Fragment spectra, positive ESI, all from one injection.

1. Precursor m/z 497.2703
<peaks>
mz:263.138 int:150 = C14H19N2O3+
mz:250.155 int:53 = C13H20N3O2+
mz:240.170 int:52 = C12H22N3O2+
mz:231.115 int:79
mz:230.113 int:999 = C9H16N3O4+
mz:213.087 int:160
mz:212.105 int:47
mz:197.128 int:47 = C10H17N2O2+
mz:187.108 int:115 = C8H15N2O3+
mz:156.083 int:65
mz:155.082 int:478 = C7H11N2O2+
mz:136.077 int:54 = C8H10NO+
mz:133.062 int:89 = C4H9N2O3+
mz:129.103 int:59 = C6H13N2O+
mz:127.087 int:214 = C6H11N2O+
mz:120.080 int:108 = C8H10N+
mz:116.071 int:88 = C5H10NO2+
mz:110.071 int:68 = C5H8N3+
</peaks>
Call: Tentatively CCC(C)C(NC(=O)C1CCCN1C(=O)CN)C(=O)N1CCCC1C(=O)NC(CC(N)=O)C(=O)O or a related isomer (C22H36N6O7, [M+H]+). RT 137 s.
Chance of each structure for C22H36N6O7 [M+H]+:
CCC(C)C(NC(=O)C1CCCN1C(=O)CN)C(=O)N1CCCC1C(=O)NC(CC(N)=O)C(=O)O (0.30)
CC(C)CC(NC(=O)C1CCCN1C(=O)CN)C(=O)N1CCCC1C(=O)NC(CC(N)=O)C(=O)O (in silico) (0.10)
not listed (0.60)

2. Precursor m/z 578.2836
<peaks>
mz:514.284 int:197
mz:429.216 int:190
mz:428.212 int:400
mz:376.188 int:510
mz:350.137 int:195
mz:332.125 int:288
mz:331.161 int:233
mz:312.191 int:257
mz:263.138 int:229 = C14H19N2O3+
mz:245.127 int:193
mz:230.158 int:222
mz:229.154 int:999 = C11H21N2O3+
mz:226.118 int:239 = C10H16N3O3+
mz:217.132 int:305 = C13H17N2O+
mz:217.083 int:238 = C8H13N2O5+
mz:185.092 int:236 = C8H13N2O3+
mz:136.075 int:195 = C8H10NO+
mz:120.080 int:310 = C8H10N+
</peaks>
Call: Best ion formula, uncertain: C24H44N5O9S+. RT 133 s.

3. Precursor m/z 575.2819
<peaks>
mz:575.279 int:342 = precursor
mz:573.354 int:254
mz:428.212 int:999
mz:331.160 int:803
mz:263.137 int:336
mz:245.129 int:492 = C14H17N2O2+
mz:229.155 int:385 = C11H21N2O3+
mz:226.118 int:285 = C10H16N3O3+
mz:217.132 int:753 = C13H17N2O+
mz:215.138 int:228 = C10H19N2O3+
mz:201.122 int:280 = C9H17N2O3+
mz:197.129 int:254 = C10H17N2O2+
mz:187.109 int:382 = C8H15N2O3+
mz:155.084 int:272 = C12H11+
mz:147.074 int:272
mz:129.102 int:315 = C6H13N2O+
mz:120.080 int:493 = C8H10N+
mz:116.071 int:367 = C5H10NO2+
</peaks>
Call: Tentatively NC(=O)CCC(NC(=O)C1CCCN1C(=O)C1CCCN1C(=O)C(N)Cc1ccccc1)C(=O)NC(CO)C(=O)O or a related isomer (C27H38N6O8, [M+H]+). Class: Polypeptides. A better scan would help confirm this. RT 128 s.
Chance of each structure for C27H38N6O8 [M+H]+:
NC(=O)CCC(NC(=O)C1CCCN1C(=O)C1CCCN1C(=O)C(N)Cc1ccccc1)C(=O)NC(CO)C(=O)O (0.63)
not listed (0.37)

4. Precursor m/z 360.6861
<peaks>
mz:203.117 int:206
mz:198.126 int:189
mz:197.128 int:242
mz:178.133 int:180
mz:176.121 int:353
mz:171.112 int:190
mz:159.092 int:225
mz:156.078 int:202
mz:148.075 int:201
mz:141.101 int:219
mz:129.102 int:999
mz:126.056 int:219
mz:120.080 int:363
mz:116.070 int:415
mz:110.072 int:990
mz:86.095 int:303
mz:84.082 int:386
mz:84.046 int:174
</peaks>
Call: Small ions: 116.070 C5H10NO2+, 86.095 C5H12N+, 84.082 C5H10N+. Possible markers: 86.095 (leucine or isoleucine immonium), 84.082 (lysine or pipecolate immonium). RT 126 s.

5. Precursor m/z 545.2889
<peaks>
mz:300.156 int:496 = C13H22N3O5+
mz:246.142 int:293 = C10H20N3O4+
mz:245.113 int:300
mz:244.128 int:999 = C10H18N3O4+
mz:230.112 int:299 = C9H16N3O4+
mz:227.101 int:321
mz:226.114 int:360 = C5H16N5O5+
mz:215.103 int:282
mz:203.102 int:278
mz:188.111 int:259
mz:187.107 int:269 = C8H15N2O3+
mz:187.072 int:554
mz:186.089 int:271
mz:185.162 int:292
mz:147.076 int:630 = C5H11N2O3+
mz:129.103 int:264 = C6H13N2O+
mz:120.081 int:293 = C8H10N+
mz:86.097 int:375 = C5H12N+
</peaks>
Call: Likely formula C23H40N6O9 ([M+H]+, ion C23H41N6O9+). A better scan would help confirm this. RT 129 s.
Chance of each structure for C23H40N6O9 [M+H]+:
CC(C)C(NC(=O)C1CCCN1C(=O)C(NC(=O)C(CCC(N)=O)NC(=O)C(N)C(C)O)C(C)O)C(=O)O (in silico) (0.18)
not listed (0.82)

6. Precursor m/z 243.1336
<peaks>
mz:212.081 int:140
mz:197.128 int:709 = C10H17N2O2+ loss of CH2O2
mz:170.113 int:131
mz:169.134 int:176 = C9H17N2O+ loss of C2H2O3
mz:154.075 int:140
mz:141.104 int:397 = C7H13N2O+
mz:130.066 int:577 = C9H8N+
mz:129.065 int:228 = C5H9N2O2+
mz:123.117 int:169 = C9H15+
mz:120.082 int:225 = C8H10N+
mz:113.106 int:175 = C6H13N2+
mz:111.057 int:107 = C5H7N2O+
mz:110.070 int:118
mz:102.092 int:442 = C5H12NO+
mz:98.057 int:136
mz:97.076 int:117 = C5H9N2+
mz:86.096 int:708 = C5H12N+
mz:84.045 int:999 = C4H6NO+
</peaks>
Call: Likely formula C11H18N2O4 ([M+H]+, ion C11H19N2O4+). RT 132 s.
Chance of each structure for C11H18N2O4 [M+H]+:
Pyroglutamylleucine, CC(C)CC(NC(=O)C1CCC(=O)N1)C(=O)O (0.13)
not listed (0.87)

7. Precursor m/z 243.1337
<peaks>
mz:229.155 int:224
mz:197.127 int:840 = C10H17N2O2+ loss of CH2O2
mz:185.108 int:269
mz:152.107 int:276 = C9H14NO+ loss of C2H5NO3
mz:131.067 int:267
mz:130.084 int:325 = C6H12NO2+
mz:130.067 int:267
mz:129.100 int:215
mz:129.064 int:307 = C5H9N2O2+
mz:128.109 int:246
mz:120.081 int:966 = C8H10N+
mz:113.071 int:215 = C5H9N2O+
mz:103.094 int:260
mz:102.092 int:473 = C5H12NO+
mz:96.042 int:262
mz:87.099 int:217
mz:86.097 int:999 = C5H12N+
mz:84.046 int:693 = C4H6NO+
</peaks>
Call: Best ion formula, uncertain: C11H19N2O4+. Class: Carboxylic acids and derivatives. RT 122 s.

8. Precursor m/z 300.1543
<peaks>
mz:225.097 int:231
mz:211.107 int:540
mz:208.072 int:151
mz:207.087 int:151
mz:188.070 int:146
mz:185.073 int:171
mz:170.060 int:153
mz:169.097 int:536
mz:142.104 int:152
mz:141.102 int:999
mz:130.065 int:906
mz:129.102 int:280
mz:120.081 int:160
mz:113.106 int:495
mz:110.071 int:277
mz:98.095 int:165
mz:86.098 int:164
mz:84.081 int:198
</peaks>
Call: Small ions: 113.106 C6H13N2+, 98.095 C6H12N+, 86.098 C5H12N+, 84.081 C5H10N+. Possible markers: 86.098 (leucine or isoleucine immonium), 84.081 (lysine or pipecolate immonium). Ranked ion formulas (unconfirmed): C13H22N3O5+ (93% of fragment height). RT 132 s.

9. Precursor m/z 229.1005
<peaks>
mz:182.100 int:53
mz:181.097 int:661 = C9H13N2O2+ loss of CH4S
mz:168.079 int:55
mz:163.084 int:34
mz:159.100 int:37
mz:158.095 int:116
mz:154.107 int:40
mz:153.102 int:351 = C8H13N2O+ loss of C2H4OS
mz:153.065 int:55 = C7H9N2O2+ loss of C3H8S
mz:143.071 int:104
mz:130.065 int:43 = C9H8N+ loss of CH9NO2S
mz:129.103 int:48 = C6H13N2O+ loss of C4H4OS
mz:126.074 int:119
mz:125.071 int:999 = C6H9N2O+
mz:110.069 int:44
mz:97.074 int:35
mz:84.082 int:40 = C5H10N+
mz:84.045 int:63 = C4H6NO+
</peaks>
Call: Tentatively cyclo(methionylpropyl), CSCCC1NC(=O)C2CCCN2C1=O or a related isomer (C10H16N2O2S, [M+H]+). RT 136 s.
Chance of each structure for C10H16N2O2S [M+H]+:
cyclo(methionylpropyl), CSCCC1NC(=O)C2CCCN2C1=O (0.54)
not listed (0.46)

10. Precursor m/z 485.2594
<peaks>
mz:341.181 int:286 = C15H25N4O5+
mz:259.115 int:78
mz:245.129 int:136
mz:244.129 int:484 = C10H18N3O4+
mz:243.133 int:485 = C11H19N2O4+
mz:226.124 int:95
mz:225.123 int:580 = C11H17N2O3+
mz:217.133 int:205 = C13H17N2O+
mz:215.138 int:55 = C10H19N2O3+
mz:198.131 int:87
mz:197.128 int:999 = C10H17N2O2+
mz:187.107 int:109 = C8H15N2O3+
mz:175.117 int:56 = C6H15N4O2+
mz:147.076 int:148 = C5H11N2O3+
mz:132.101 int:101 = C6H14NO2+
mz:129.066 int:106 = C5H9N2O2+
mz:120.081 int:215 = C8H10N+
mz:86.096 int:123 = C5H12N+
</peaks>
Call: Best ion formula, uncertain: C22H37N4O8+. RT 137 s.

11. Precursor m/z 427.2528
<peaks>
mz:314.169 int:738 = C14H24N3O5+
mz:279.143 int:210 = C13H19N4O3+
mz:251.138 int:560
mz:229.155 int:174 = C11H21N2O3+
mz:218.122 int:176
mz:217.118 int:999 = C9H17N2O4+
mz:215.138 int:497 = C10H19N2O3+
mz:211.143 int:288 = C11H19N2O2+
mz:201.123 int:129 = C9H17N2O3+
mz:195.113 int:203 = C10H15N2O2+
mz:187.109 int:136
mz:183.149 int:440 = C10H19N2O+
mz:134.069 int:138
mz:129.103 int:170 = C6H13N2O+
mz:126.056 int:120 = C6H8NO2+
mz:120.055 int:136 = C6H6N3+
mz:110.072 int:137 = C5H8N3+
mz:86.095 int:262 = C5H12N+
</peaks>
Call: Likely formula C20H34N4O6 ([M+H]+, ion C20H35N4O6+). A better scan would help confirm this. RT 121 s.

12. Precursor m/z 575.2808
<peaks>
mz:575.278 int:394 = precursor
mz:573.344 int:288
mz:428.212 int:999
mz:376.189 int:362
mz:350.138 int:282
mz:331.160 int:659
mz:245.125 int:513 = C9H17N4O4+
mz:229.154 int:751 = C11H21N2O3+
mz:226.118 int:420 = C10H16N3O3+
mz:217.132 int:920 = C13H17N2O+
mz:215.138 int:283 = C10H19N2O3+
mz:201.122 int:420 = C9H17N2O3+
mz:187.108 int:364 = C8H15N2O3+
mz:175.110 int:271
mz:173.091 int:294 = C7H13N2O3+
mz:147.073 int:314
mz:129.102 int:361 = C6H13N2O+
mz:120.080 int:685 = C8H10N+
</peaks>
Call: Tentatively NC(=O)CCC(NC(=O)C1CCCN1C(=O)C1CCCN1C(=O)C(N)Cc1ccccc1)C(=O)NC(CO)C(=O)O or a related isomer (C27H38N6O8, [M+H]+). Class: Polypeptides. A better scan would help confirm this. RT 130 s.
Chance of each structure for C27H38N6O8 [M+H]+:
NC(=O)CCC(NC(=O)C1CCCN1C(=O)C1CCCN1C(=O)C(N)Cc1ccccc1)C(=O)NC(CO)C(=O)O (0.65)
not listed (0.35)

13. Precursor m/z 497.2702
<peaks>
mz:263.138 int:153
mz:259.114 int:104
mz:250.153 int:55
mz:231.115 int:68
mz:230.113 int:999 = C9H16N3O4+
mz:213.088 int:152
mz:212.101 int:51
mz:187.107 int:78 = C8H15N2O3+
mz:156.080 int:67 = C11H10N+
mz:155.082 int:357 = C7H11N2O2+
mz:133.062 int:79
mz:130.050 int:53 = C5H8NO3+
mz:129.101 int:98 = C6H13N2O+
mz:127.086 int:226 = C6H11N2O+
mz:120.081 int:71 = C8H10N+
mz:116.071 int:133 = C5H10NO2+
mz:110.071 int:52 = C5H8N3+
mz:86.097 int:71 = C5H12N+
</peaks>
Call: Best ion formula, uncertain: C22H37N6O7+. RT 136 s.

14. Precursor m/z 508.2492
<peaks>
mz:508.248 int:734 = precursor
mz:490.234 int:85
mz:437.209 int:110 = C19H29N6O6+ loss of C3H5NO
mz:419.201 int:324 = C19H27N6O5+ loss of C3H7NO2
mz:391.207 int:385 = C18H27N6O4+
mz:263.140 int:94
mz:228.117 int:132
mz:227.113 int:793
mz:209.101 int:164
mz:181.107 int:114
mz:166.060 int:97 = C7H8N3O2+
mz:156.077 int:110 = C6H10N3O2+
mz:150.059 int:134
mz:120.081 int:105 = C8H10N+
mz:111.073 int:90
mz:110.071 int:999 = C5H8N3+
mz:104.053 int:119
mz:86.098 int:77 = C5H12N+
</peaks>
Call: Likely formula C22H33N7O7 ([M+H]+, ion C22H34N7O7+). RT 124 s.
Chance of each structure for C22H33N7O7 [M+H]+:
CC(C)CC(NC(=O)CNC(=O)C1CCC(=O)N1)C(=O)NC(Cc1cnc[nH]1)C(=O)NC(C)C(=O)O (in silico) (0.12)
CCC(C)C(NC(=O)CNC(=O)C1CCC(=O)N1)C(=O)NC(Cc1cnc[nH]1)C(=O)NC(C)C(=O)O (in silico) (0.07)
not listed (0.81)

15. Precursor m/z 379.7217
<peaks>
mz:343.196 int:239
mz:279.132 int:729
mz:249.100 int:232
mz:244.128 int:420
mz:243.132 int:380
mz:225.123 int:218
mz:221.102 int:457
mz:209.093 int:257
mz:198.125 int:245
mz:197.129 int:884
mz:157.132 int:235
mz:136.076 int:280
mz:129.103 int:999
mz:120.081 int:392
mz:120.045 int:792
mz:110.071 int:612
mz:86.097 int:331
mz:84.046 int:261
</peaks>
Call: Small ions: 86.097 C5H12N+, 84.046 C4H6NO+. Possible markers: 86.097 (leucine or isoleucine immonium), 84.046 (glutamate or glutamine fragment). RT 135 s.

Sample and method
Source given for the study: environmental samples
Mass spectrometer: maXis
Preparation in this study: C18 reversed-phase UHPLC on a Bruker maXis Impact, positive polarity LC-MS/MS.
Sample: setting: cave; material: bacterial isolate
Data set: Cave Bacteria Metabolic Profiling
